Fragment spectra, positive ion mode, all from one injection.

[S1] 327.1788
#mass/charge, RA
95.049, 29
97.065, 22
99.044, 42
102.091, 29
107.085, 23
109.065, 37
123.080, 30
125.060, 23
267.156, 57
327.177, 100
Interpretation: Low-mass fragments fit 107.085 C8H11+. tR 2.0 min.

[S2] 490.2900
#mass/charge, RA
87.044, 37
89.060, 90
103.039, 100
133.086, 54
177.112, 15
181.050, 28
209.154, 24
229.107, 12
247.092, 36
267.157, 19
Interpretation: Low-mass fragments fit 103.039 C4H7O3+, 89.060 C4H9O2+, 87.044 C4H7O2+. Commonly read as 89.060 (polyethylene glycol unit), though other structures fit. Tentative formulas, best first: C26H40N3O6+ 0.13. tR 2.0 min.

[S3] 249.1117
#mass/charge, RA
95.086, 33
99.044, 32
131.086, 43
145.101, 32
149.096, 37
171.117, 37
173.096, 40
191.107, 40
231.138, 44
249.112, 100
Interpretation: Ion formula probably C14H17O4+. Estimated probability 0.88. tR 2.0 min.
Structure candidates for C14H16O4 [M+H]+, most likely first: CC12CC(=O)OC1CCC1C=CC(=O)C1(C)C2=O 0.19; Gelastatin B, CC=CC=CC=C1C=C(CCC(=O)O)C(=O)OC1 0.12; Creolophin D, C=C1C(O)C2OC23CC2C4OC4(C)C(=O)C2C13C 0.08; other 0.61

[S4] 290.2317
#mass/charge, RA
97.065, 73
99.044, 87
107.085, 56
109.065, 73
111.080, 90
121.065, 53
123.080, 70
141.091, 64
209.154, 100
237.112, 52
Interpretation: Ion formula probably C15H32NO4+. Estimated probability 0.81. tR 2.0 min.

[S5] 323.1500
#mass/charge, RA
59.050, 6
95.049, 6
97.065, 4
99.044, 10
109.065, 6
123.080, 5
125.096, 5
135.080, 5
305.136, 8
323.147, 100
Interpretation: Low-mass fragments fit 59.050 C3H7O+. tR 2.0 min.

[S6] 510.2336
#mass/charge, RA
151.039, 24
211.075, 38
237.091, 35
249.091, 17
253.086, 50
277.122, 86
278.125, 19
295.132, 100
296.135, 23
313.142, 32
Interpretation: Likely formula C25H32O10 ([M+NH4]+, ion C25H36NO10+). Estimated probability 1.00. tR 2.0 min.

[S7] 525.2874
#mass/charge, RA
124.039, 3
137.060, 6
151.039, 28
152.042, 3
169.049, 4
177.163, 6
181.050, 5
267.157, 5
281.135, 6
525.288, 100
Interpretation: Ion formula probably C24H45O12+. This scan alone may not settle the call. Estimated probability 0.73. tR 2.0 min.

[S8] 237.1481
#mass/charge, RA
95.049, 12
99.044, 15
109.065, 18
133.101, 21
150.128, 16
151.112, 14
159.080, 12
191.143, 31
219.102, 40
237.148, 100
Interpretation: Neutral losses: CH2O2 to 191.143. Ion formula C14H21O3+; adduct and structure open. Estimated probability 0.99. tR 2.0 min.

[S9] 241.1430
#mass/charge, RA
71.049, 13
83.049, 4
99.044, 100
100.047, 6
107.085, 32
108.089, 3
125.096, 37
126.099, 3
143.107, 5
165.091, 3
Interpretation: Likely formula C13H20O4 ([M+H]+, ion C13H21O4+). Estimated probability 0.85. tR 2.0 min.
Structure candidates for C13H20O4 [M+H]+, most likely first: 6,6-dimethylundecane-2,5,7,10-tetrone, CC(=O)CCC(=O)C(C)(C)C(=O)CCC(C)=O (in silico) 0.13; tridecane-2,5,9,12-tetrone, CC(=O)CCC(=O)CCCC(=O)CCC(C)=O 0.08; CC12CCC3(OO1)C(C)(C)CCC(=O)C3(C)O2 0.03; other 0.76

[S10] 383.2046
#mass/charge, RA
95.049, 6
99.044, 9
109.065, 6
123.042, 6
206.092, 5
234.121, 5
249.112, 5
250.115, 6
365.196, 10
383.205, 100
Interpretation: Neutral losses: H2O to 365.196. Likely formula C18H32O7 ([M+Na]+, ion C18H32NaO7+). This scan alone may not settle the call. Estimated probability 0.71. tR 2.0 min.

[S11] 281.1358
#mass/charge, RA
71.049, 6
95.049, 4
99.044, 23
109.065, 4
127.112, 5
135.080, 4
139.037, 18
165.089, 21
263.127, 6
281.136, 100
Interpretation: Likely formula C13H22O5 ([M+Na]+, ion C13H22NaO5+). Estimated probability 0.81. tR 2.0 min.

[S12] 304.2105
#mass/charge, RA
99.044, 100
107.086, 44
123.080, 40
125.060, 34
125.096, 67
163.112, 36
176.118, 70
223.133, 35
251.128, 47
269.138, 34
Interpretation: Ion formula probably C15H30NO5+. Another ion of the same compound would help confirm this. Estimated probability 0.68. tR 2.0 min.

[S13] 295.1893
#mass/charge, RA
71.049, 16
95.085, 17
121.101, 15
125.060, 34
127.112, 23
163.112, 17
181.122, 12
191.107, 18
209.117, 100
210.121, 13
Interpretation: Likely formula C17H26O4 ([M+H]+, ion C17H27O4+). Estimated probability 0.88. tR 2.0 min.

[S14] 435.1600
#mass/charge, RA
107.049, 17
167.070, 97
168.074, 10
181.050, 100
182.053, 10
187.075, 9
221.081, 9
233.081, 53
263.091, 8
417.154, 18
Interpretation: Tentative formulas, best first: C17H27N2O11+ 0.28. tR 2.0 min.

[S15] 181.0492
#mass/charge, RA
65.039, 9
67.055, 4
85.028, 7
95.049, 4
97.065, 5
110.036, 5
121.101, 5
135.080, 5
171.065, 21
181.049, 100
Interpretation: Neutral losses: C3H2O3 to 95.049. Ion formula C9H9O4+; adduct and structure open. May be an in-source fragment. Estimated probability 1.00. tR 2.1 min.

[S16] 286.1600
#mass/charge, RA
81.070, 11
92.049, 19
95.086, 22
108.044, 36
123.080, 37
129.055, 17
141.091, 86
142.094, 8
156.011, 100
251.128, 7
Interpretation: Low-mass fragments fit 95.086 C7H11+, 92.049 C6H6N+, 81.070 C6H9+. tR 2.1 min.

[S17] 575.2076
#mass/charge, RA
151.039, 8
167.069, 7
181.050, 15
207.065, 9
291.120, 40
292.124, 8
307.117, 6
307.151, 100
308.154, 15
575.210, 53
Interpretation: [M+Na]+ of C27H36O12; a weak lead is Lyoniside, COc1cc(C2c3c(cc(OC)c(O)c3OC)CC(CO)C2COC2OCC(O)C(O)C2O)cc(OC)c1O or something close to it. Estimated probability 0.57. tR 2.1 min.
Structure candidates for C27H36O12 [M+Na]+, most likely first: Lyoniside, COc1cc(C2c3c(cc(OC)c(O)c3OC)CC(CO)C2COC2OCC(O)C(O)C2O)cc(OC)c1O 0.18; COc1cc(C2c3c(cc(OC)c(OC4OCC(O)C(O)C4O)c3OC)CC(CO)C2CO)cc(OC)c1O 0.05; other 0.77

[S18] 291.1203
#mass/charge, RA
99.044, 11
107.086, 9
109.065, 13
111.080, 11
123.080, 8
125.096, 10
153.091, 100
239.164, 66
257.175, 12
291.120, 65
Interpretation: Ion formula probably C14H20NaO5+. May be an in-source fragment. Estimated probability 0.82. tR 2.1 min.

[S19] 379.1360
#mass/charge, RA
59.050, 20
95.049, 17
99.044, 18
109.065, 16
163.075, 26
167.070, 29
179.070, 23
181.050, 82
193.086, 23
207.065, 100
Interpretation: Ion formula probably C19H23O8+. Estimated probability 0.69. tR 2.1 min.

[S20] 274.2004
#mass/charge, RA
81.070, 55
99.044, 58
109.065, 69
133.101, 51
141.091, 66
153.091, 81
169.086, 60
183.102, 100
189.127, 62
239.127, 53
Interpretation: Ion formula probably C14H28NO4+. This scan alone may not settle the call. Estimated probability 0.86. tR 2.1 min.

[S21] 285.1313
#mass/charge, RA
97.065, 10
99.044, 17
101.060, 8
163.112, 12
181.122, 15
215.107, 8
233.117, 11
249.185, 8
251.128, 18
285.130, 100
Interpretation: Not annotated. tR 2.1 min.

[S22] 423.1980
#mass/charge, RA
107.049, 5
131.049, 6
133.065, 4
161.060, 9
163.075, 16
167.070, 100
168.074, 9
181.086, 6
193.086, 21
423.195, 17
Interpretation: Tentatively 5,5'-Dimethoxysecoisolariciresinol, COc1cc(CC(CO)C(CO)Cc2cc(OC)c(O)c(OC)c2)cc(OC)c1O (C22H30O8, [M+H]+). Estimated probability 0.56. tR 2.1 min.
Structure candidates for C22H30O8 [M+H]+, most likely first: 5,5'-Dimethoxysecoisolariciresinol, COc1cc(CC(CO)C(CO)Cc2cc(OC)c(O)c(OC)c2)cc(OC)c1O 0.56; COc1cc(CC(O)C(O)CC(O)CCc2cc(OC)c(O)c(OC)c2)ccc1O 0.04; other 0.40

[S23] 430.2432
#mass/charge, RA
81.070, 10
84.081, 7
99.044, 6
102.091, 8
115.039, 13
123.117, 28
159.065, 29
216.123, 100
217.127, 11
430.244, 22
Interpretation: [M+H]+ of C21H35NO8, probably COC(=O)CCC(=O)OCCN1C(C)(C)CC(OC(=O)CCC(=O)OC)CC1(C)C. Estimated probability 0.78. tR 2.2 min.
Structure candidates for C21H35NO8 [M+H]+, most likely first: COC(=O)CCC(=O)OCCN1C(C)(C)CC(OC(=O)CCC(=O)OC)CC1(C)C 0.78; other 0.22

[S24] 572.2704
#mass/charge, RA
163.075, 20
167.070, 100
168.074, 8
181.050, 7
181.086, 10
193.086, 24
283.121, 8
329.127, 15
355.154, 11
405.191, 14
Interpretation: [M+NH4]+ of C27H38O12; a weak lead is Ssioriside, COc1cc(CC(CO)C(COC2OCC(O)C(O)C2O)Cc2cc(OC)c(O)c(OC)c2)cc(OC)c1O or something close to it. Estimated probability 0.68. tR 2.2 min.
Structure candidates for C27H38O12 [M+NH4]+, most likely first: Ssioriside, COc1cc(CC(CO)C(COC2OCC(O)C(O)C2O)Cc2cc(OC)c(O)c(OC)c2)cc(OC)c1O 0.68; other 0.32

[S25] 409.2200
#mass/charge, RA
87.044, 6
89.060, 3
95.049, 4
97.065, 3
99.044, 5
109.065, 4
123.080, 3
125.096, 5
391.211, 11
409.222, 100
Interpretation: Likely formula C20H34O7 ([M+Na]+, ion C20H34NaO7+). Estimated probability 0.90. tR 2.2 min.

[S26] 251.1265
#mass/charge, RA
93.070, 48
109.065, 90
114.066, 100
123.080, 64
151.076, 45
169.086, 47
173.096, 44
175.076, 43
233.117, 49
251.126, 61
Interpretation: Ion formula C14H19O4+; adduct and structure open. Estimated probability 1.00. tR 2.2 min.

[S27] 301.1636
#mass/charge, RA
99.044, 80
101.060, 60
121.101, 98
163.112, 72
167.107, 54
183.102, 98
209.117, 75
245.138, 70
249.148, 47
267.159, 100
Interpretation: Ion formula C15H25O6+; adduct and structure open. Estimated probability 0.93. tR 2.2 min.

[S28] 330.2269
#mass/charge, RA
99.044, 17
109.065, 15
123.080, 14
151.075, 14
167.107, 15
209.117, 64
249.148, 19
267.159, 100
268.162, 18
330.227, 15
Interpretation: Likely formula C17H28O5 ([M+NH4]+, ion C17H32NO5+). Estimated probability 0.85. tR 2.2 min.
Structure candidates for C17H28O5 [M+NH4]+, most likely first: Arteether, CCOC1OC2OC3(C)CCC4C(C)CCC(C1C)C24OO3 0.23; other 0.77

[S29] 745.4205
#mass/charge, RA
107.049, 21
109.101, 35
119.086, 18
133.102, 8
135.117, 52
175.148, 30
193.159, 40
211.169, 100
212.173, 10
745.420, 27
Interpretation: [M+Na]+ of C32H66O17, probably HO-PEG16-OH, OCCOCCOCCOCCOCCOCCOCCOCCOCCOCCOCCOCCOCCOCCOCCOCCO. Likely class: Organooxygen compounds. Another ion of the same compound would help confirm this. Estimated probability 0.78. tR 2.2 min.

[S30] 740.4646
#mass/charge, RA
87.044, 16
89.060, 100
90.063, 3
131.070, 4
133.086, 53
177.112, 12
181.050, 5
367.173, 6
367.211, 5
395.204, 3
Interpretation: [M+NH4]+ of C32H66O17, probably HO-PEG16-OH, OCCOCCOCCOCCOCCOCCOCCOCCOCCOCCOCCOCCOCCOCCOCCOCCO. Likely class: Organooxygen compounds. Estimated probability 0.83. tR 2.2 min.
Structure candidates for C32H66O17 [M+NH4]+, most likely first: HO-PEG16-OH, OCCOCCOCCOCCOCCOCCOCCOCCOCCOCCOCCOCCOCCOCCOCCOCCO 0.83; other 0.17

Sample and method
Sample origin: Homo sapiens
Acquired on: Q Exactive
Study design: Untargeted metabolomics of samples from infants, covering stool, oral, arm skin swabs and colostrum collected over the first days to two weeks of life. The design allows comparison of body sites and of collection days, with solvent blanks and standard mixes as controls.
Sample metadata: time: day 5; method: C18 reverse phase, positive ESI, Q Exactive; extract: ethanol-water (9:1); material: oral cavity swab
